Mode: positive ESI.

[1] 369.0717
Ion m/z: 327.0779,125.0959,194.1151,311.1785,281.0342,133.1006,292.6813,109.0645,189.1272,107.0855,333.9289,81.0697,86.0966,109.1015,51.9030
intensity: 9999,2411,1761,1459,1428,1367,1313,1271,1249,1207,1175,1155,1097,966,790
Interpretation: By mass alone: 133.1006 C10H13+, 125.0959 C8H13O+, 109.1015 C8H13+, 109.0645 C7H9O+, 107.0855 C8H11+, 86.0966 C5H12N+, 81.0697 C6H9+. Retention 234 s.

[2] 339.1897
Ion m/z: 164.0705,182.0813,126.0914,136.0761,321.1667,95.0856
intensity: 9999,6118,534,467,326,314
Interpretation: By mass alone: 126.0914 C7H12NO+. Formula candidates: C17H27N2O5+ (score 0.41, explains 93%). Retention 235 s.

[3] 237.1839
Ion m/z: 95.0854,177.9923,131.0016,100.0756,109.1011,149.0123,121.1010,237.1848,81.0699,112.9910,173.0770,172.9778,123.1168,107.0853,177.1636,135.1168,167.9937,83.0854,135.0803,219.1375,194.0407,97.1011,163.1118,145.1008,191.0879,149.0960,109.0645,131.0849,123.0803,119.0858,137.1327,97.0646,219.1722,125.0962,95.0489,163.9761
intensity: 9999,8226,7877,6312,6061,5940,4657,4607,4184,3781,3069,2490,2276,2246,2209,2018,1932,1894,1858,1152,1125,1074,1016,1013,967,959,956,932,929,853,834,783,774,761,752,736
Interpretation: C15H25O2+; most likely C15H24O2 as [M+H]+. No structure assigned. Retention 232 s.

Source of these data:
Organism or sample type: Ceratotherium simum
Acquired on: Q Exactive
Preparation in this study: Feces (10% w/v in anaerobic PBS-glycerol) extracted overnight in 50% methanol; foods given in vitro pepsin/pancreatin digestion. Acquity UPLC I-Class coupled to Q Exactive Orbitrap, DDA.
Method: LC-MS/MS, Q Exactive, DDA
Material: feces
Extract: 50% methanol
Data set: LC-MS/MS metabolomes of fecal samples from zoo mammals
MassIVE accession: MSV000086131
